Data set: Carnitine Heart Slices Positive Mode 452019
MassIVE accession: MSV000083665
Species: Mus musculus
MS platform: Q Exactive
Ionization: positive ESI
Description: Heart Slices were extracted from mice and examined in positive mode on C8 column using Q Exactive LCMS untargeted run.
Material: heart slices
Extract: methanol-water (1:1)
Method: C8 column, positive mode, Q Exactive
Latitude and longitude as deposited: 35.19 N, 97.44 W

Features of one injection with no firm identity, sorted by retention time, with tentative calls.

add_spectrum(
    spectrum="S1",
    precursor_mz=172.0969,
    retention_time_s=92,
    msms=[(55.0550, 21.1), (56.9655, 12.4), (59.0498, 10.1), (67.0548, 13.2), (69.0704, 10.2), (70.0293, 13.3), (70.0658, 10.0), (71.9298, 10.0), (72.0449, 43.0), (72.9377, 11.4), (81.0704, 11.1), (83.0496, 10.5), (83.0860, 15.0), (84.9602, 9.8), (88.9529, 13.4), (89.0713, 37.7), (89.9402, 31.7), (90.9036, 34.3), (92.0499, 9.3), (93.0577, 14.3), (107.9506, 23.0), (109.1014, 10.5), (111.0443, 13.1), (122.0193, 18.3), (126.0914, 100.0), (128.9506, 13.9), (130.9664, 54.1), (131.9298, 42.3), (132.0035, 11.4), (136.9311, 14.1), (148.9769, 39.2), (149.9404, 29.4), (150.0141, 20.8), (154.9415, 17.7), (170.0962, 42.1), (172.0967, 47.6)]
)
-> Precursor loses CH2O2 to 126.0914. Assigned ions: 126.0914 C7H12NO+, 72.0449 C3H6NO+, 55.0550 C4H7+. Tentative composition C8H14NO3+. Much of the strong signal is not assigned to this ion.

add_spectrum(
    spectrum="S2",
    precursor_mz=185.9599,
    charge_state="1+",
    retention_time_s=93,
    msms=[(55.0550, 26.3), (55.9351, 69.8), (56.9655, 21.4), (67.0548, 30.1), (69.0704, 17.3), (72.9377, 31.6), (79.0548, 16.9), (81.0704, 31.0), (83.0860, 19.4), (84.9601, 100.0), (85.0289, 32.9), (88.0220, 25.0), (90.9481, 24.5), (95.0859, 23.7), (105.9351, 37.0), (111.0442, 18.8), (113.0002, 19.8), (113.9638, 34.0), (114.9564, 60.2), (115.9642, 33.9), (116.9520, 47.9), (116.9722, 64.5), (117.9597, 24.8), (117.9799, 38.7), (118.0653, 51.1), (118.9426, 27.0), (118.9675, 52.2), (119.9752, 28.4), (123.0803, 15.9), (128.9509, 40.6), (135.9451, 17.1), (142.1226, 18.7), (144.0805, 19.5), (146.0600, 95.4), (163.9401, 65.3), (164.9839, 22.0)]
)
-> Unknown.

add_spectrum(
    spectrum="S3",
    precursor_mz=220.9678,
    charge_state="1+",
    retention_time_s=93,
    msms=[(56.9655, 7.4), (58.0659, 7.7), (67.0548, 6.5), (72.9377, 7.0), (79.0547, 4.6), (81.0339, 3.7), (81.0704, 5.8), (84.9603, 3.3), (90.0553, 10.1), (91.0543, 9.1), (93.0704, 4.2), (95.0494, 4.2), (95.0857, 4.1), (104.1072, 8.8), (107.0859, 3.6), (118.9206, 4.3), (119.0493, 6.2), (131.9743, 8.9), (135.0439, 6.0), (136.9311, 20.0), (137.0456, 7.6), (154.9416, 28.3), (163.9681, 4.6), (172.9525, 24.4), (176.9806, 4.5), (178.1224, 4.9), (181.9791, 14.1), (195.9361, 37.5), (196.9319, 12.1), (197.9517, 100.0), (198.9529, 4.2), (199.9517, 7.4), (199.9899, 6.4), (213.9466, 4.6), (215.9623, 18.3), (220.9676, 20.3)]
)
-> Likely iron adduct ion: FeC4H9N2O3S+. Estimated probability 0.81.

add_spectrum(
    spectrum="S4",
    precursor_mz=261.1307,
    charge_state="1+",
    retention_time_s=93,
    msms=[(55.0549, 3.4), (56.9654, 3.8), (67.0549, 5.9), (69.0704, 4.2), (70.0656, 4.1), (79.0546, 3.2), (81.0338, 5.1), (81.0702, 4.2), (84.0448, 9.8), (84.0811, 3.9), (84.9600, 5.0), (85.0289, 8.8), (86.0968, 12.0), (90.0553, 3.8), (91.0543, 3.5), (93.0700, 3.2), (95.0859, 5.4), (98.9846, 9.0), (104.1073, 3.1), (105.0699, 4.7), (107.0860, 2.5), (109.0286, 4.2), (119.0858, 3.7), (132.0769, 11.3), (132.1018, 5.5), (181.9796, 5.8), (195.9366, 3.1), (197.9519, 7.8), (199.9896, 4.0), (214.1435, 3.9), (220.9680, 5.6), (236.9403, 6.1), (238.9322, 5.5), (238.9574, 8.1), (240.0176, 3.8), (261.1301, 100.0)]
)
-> Fragments with one fitting formula: 105.0699 C8H9+, 95.0859 C7H11+, 86.0968 C5H12N+, 84.0448 C4H6NO+, 81.0702 C6H9+, 81.0338 C5H5O+, 69.0704 C5H9+, 67.0549 C5H7+. Possible markers: 86.0968 (leucine or isoleucine immonium), 84.0448 (glutamate or glutamine fragment).

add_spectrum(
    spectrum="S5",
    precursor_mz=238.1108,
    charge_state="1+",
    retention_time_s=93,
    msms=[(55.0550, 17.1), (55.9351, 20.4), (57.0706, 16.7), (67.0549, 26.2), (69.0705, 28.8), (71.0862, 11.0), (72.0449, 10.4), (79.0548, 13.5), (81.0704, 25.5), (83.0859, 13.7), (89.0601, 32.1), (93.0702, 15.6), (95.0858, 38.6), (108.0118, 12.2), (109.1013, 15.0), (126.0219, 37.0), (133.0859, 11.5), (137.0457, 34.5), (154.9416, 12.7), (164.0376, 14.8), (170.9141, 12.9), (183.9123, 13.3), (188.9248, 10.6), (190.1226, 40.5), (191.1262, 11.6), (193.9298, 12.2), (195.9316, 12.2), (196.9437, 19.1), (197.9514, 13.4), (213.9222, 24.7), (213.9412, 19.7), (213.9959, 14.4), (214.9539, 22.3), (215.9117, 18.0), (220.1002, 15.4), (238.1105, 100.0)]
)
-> Precursor loses H2O to 220.1002. Fragments with one fitting formula: 95.0858 C7H11+, 93.0702 C7H9+, 89.0601 C4H9O2+, 81.0704 C6H9+, 69.0705 C5H9+, 67.0549 C5H7+, 57.0706 C4H9+, 55.0550 C4H7+. Possible markers: 89.0601 (polyethylene glycol unit).

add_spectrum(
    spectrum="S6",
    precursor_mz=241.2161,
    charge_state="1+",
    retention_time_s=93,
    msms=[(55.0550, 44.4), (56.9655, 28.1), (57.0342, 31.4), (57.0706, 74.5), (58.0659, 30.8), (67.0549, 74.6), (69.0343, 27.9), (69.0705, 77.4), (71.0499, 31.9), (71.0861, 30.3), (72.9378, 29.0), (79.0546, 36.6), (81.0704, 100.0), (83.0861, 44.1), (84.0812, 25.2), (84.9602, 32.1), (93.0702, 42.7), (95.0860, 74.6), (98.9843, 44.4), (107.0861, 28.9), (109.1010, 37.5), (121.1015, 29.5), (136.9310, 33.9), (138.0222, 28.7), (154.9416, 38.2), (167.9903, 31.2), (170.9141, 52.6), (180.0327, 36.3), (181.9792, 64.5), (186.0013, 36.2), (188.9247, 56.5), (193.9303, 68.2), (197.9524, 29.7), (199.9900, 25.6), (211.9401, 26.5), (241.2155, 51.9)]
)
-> Fragments with one fitting formula: 109.1010 C8H13+, 95.0860 C7H11+, 83.0861 C6H11+, 81.0704 C6H9+, 69.0705 C5H9+, 67.0549 C5H7+, 57.0706 C4H9+, 55.0550 C4H7+.

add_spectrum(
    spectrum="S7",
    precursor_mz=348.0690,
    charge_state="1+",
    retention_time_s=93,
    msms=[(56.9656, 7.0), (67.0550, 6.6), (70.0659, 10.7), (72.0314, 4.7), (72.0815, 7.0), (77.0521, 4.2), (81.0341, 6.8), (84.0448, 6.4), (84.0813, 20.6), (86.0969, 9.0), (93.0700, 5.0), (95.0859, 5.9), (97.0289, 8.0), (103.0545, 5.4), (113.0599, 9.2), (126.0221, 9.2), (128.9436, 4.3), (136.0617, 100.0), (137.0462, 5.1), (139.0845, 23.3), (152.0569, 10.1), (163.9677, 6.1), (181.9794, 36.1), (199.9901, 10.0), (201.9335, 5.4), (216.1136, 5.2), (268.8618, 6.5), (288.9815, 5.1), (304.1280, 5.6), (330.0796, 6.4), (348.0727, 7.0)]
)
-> [M+H]+ of C10H14N5O7P; best candidate, uncertain: adenosine 5'-monophosphate, Nc1ncnc2c1ncn2C1OC(COP(=O)(O)O)C(O)C1O. Likely class: Purine nucleotides. A better scan would help confirm this. Estimated probability 0.58.
Chance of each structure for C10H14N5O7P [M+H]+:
- adenosine 5'-monophosphate, Nc1ncnc2c1ncn2C1OC(COP(=O)(O)O)C(O)C1O: 0.58
- 2'-Adenylic acid, Nc1ncnc2c1ncn2C1OC(CO)C(O)C1OP(=O)(O)O: 0.05
- 3'-AMP, Nc1ncnc2c1ncn2C1OC(CO)C(OP(=O)(O)O)C1O: 0.05
- none of these: 0.32

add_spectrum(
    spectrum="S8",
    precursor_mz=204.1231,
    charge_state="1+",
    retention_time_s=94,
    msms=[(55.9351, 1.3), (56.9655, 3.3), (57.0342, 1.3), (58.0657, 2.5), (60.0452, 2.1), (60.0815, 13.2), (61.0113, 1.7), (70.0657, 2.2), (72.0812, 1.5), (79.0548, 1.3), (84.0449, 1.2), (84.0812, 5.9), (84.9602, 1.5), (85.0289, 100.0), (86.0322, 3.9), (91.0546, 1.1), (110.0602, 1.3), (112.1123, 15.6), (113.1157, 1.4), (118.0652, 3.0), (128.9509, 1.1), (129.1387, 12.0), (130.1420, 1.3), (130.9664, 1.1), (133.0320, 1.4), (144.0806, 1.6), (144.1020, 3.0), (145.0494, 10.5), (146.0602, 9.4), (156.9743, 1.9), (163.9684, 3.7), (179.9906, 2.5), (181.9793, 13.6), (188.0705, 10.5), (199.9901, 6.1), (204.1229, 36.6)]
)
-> Precursor loses C3H9N to 145.0494. Peaks explained: 145.0494 C6H9O4+, 112.1123 C7H14N+, 85.0289 C4H5O2+, 60.0815 C3H10N+. Tentative composition C9H18NO4+. Estimated probability 0.87.
